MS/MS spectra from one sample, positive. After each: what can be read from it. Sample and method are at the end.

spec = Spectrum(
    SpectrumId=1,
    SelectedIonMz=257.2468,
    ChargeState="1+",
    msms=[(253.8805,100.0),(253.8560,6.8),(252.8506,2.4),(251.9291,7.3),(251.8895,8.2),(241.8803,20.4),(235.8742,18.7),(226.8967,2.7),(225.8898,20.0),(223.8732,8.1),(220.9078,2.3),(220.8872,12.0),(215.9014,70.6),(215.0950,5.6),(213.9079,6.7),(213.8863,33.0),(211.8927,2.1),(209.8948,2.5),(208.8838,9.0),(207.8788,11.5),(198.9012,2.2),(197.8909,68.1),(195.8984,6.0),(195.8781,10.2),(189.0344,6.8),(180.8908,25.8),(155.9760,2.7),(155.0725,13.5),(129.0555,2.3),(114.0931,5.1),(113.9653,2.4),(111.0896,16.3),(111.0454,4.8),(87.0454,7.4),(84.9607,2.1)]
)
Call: Likely inorganic or metal-containing ion. RT 0.2 min.

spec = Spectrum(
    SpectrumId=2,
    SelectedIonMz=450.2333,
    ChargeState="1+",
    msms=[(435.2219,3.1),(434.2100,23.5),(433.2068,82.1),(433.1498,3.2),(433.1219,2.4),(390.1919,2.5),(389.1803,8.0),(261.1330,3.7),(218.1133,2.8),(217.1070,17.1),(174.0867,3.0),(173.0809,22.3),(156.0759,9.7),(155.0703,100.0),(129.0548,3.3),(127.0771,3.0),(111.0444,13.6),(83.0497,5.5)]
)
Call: [M+NH4]+ of C20H32O10, probably 1,4,7,14,17,20-hexaoxacyclohexacosane-8,13,21,26-tetrone, O=C1CCCCC(=O)OCCOCCOC(=O)CCCCC(=O)OCCOCCO1. Class: Carboxylic acids and derivatives. RT 0.2 min.
Fragment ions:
- 83.0497 C5H7O+
- 111.0444 C6H7O2+
- 217.1070 C10H17O5+
- 389.1803 C18H29O9+ (loss of C2H7NO)
- 433.2068 C20H33O10+ (loss of NH3)
Possible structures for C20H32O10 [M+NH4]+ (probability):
- 1,4,7,14,17,20-hexaoxacyclohexacosane-8,13,21,26-tetrone, O=C1CCCCC(=O)OCCOCCOC(=O)CCCCC(=O)OCCOCCO1: 0.74
- something else: 0.26

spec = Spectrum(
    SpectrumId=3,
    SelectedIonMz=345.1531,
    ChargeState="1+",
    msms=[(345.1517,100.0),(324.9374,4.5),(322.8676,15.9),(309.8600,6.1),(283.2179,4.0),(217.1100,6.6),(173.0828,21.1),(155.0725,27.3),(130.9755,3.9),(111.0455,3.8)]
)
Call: Best ion formula, uncertain: C16H25O8+. Possibly formed in the source. RT 0.2 min.
Fragment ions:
- 111.0455 C6H7O2+
- 217.1100 C10H17O5+
- 345.1517 C16H25O8+ (precursor)

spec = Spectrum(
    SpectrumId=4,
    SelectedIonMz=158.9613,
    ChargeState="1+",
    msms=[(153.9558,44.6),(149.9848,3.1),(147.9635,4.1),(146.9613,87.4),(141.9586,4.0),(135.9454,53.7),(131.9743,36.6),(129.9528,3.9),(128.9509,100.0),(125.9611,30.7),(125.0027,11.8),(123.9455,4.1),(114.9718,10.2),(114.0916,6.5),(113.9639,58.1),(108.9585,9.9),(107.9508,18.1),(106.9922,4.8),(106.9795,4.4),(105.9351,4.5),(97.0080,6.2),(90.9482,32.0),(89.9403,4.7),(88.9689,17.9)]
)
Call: Likely inorganic or metal-containing ion. RT 0.2 min.

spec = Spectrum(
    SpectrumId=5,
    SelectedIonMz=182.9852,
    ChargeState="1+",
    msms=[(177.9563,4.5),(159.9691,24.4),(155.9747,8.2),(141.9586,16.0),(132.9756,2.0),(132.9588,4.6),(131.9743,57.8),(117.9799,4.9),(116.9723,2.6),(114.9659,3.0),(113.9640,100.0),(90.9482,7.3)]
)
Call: Likely inorganic or metal-containing ion. RT 0.2 min.

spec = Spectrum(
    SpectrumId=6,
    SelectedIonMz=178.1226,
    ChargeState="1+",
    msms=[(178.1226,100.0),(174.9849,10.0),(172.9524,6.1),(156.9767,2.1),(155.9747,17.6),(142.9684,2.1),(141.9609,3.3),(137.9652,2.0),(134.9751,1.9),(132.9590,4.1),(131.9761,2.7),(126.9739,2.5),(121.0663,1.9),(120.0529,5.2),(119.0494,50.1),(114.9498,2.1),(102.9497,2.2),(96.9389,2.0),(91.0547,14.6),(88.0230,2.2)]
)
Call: Best ion formula, uncertain: C11H16NO+. RT 0.2 min.
Fragment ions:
- 91.0547 C7H7+ (loss of C4H9NO)
- 119.0494 C8H7O+ (loss of C3H9N)
- 178.1226 C11H16NO+ (precursor)

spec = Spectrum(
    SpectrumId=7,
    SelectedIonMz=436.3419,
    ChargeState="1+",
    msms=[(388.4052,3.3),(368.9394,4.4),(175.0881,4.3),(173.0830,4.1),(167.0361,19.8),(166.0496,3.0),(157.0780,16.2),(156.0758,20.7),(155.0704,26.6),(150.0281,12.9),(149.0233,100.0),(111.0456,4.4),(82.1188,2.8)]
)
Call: Ion C26H46NO4+, likely [M+NH4]+ of C26H42O4; structure open. Class: Benzene and substituted derivatives. This scan alone may not settle the call. RT 0.2 min.
Fragment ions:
- 111.0456 C6H7O2+
- 149.0233 C8H5O3+
- 167.0361 C8H7O4+
Possible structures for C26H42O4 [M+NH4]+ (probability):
- Dinonyl phthalate, CCCCCCCCCOC(=O)c1ccccc1C(=O)OCCCCCCCCC: 0.07
- dinonan-2-yl benzene-1,3-dicarboxylate, CCCCCCCC(C)OC(=O)c1cccc(C(=O)OC(C)CCCCCCC)c1: 0.03
- something else: 0.90

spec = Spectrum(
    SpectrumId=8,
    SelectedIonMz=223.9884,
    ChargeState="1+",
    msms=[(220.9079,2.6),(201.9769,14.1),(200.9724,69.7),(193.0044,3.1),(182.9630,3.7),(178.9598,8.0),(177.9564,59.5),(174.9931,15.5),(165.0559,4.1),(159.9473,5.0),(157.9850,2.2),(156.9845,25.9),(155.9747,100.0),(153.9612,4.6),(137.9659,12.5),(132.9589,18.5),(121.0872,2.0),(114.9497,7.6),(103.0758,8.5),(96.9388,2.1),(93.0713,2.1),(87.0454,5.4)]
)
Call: Likely inorganic or metal-containing ion. RT 0.2 min.

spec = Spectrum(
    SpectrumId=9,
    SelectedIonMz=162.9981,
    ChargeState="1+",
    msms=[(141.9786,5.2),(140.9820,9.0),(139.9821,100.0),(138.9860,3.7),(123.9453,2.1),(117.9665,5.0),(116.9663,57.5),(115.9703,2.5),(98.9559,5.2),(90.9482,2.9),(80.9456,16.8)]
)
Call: Likely inorganic or metal-containing ion. RT 0.2 min.

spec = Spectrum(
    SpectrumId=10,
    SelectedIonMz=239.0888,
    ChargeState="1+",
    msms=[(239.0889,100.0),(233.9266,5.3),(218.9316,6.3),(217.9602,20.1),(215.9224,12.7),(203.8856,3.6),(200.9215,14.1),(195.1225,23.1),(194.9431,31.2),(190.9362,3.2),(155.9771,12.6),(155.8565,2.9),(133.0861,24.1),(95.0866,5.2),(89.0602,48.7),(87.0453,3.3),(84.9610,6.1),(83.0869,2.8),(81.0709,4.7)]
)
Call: The ion is C10H16NaO5+. Another ion of the same compound would help confirm this. RT 0.2 min.

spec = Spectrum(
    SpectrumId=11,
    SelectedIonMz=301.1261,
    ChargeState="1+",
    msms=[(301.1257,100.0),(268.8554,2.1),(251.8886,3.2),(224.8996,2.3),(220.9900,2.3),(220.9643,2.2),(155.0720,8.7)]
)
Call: Best ion formula, uncertain: C12H22NaO7+. This scan alone may not settle the call. RT 0.2 min.

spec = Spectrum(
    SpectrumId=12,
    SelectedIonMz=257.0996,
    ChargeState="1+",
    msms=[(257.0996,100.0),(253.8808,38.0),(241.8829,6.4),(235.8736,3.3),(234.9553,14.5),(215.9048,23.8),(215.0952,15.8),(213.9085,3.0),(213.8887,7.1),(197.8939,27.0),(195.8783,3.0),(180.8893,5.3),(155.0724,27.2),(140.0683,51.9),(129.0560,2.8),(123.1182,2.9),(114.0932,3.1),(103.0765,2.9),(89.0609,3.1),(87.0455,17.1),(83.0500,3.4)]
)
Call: The ion is C10H18NaO6+. Another ion of the same compound would help confirm this. Much of the strong signal is not assigned to this ion. RT 0.2 min.

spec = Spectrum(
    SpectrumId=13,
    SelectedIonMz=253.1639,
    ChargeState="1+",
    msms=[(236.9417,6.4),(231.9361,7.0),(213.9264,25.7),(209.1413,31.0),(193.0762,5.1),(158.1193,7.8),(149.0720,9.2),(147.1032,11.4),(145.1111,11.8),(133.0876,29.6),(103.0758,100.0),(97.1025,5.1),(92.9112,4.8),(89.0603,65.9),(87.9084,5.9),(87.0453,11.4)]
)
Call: Tentatively 2,5,8,11,14-Pentaoxahexadecan-16-ol, COCCOCCOCCOCCOCCO or a related isomer (C11H24O6, [M+H]+). RT 0.3 min.
Fragment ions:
- 87.0453 C4H7O2+
- 89.0603 C4H9O2+
- 97.1025 C7H13+
- 103.0758 C5H11O2+
- 133.0876 C6H13O3+
- 147.1032 C7H15O3+
- 209.1413 C9H21O5+ (loss of C2H4O)
Possible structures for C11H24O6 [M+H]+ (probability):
- 2,5,8,11,14-Pentaoxahexadecan-16-ol, COCCOCCOCCOCCOCCO: 0.39
- something else: 0.61

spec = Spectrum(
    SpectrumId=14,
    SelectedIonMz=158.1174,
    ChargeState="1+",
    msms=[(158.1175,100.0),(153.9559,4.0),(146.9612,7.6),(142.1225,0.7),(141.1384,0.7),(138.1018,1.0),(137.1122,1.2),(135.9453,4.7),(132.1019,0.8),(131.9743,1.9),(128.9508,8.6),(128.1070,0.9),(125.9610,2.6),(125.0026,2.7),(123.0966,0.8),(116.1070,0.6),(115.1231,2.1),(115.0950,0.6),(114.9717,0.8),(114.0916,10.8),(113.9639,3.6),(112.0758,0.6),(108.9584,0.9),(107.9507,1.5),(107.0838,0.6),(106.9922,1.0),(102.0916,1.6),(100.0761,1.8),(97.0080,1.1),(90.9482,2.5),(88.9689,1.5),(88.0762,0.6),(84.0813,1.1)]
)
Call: The ion is C8H16NO2+. This scan alone may not settle the call. RT 0.3 min.

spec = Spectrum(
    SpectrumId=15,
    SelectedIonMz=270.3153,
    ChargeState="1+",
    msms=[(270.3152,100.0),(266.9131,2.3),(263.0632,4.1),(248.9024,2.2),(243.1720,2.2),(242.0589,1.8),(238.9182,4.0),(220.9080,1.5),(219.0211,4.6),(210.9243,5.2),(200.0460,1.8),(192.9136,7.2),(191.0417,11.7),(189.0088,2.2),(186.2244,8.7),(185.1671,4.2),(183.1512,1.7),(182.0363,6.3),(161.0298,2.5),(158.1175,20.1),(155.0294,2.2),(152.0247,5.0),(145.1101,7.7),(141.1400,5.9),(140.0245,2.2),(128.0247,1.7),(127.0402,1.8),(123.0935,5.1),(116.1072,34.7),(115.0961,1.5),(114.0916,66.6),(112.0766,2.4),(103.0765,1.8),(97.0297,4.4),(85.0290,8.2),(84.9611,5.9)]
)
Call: Best ion formula, uncertain: C18H40N+. This scan alone may not settle the call. Much of the strong signal is not assigned to this ion. RT 0.3 min.

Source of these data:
Sample origin: Homo sapiens
Acquired on: Q Exactive
Study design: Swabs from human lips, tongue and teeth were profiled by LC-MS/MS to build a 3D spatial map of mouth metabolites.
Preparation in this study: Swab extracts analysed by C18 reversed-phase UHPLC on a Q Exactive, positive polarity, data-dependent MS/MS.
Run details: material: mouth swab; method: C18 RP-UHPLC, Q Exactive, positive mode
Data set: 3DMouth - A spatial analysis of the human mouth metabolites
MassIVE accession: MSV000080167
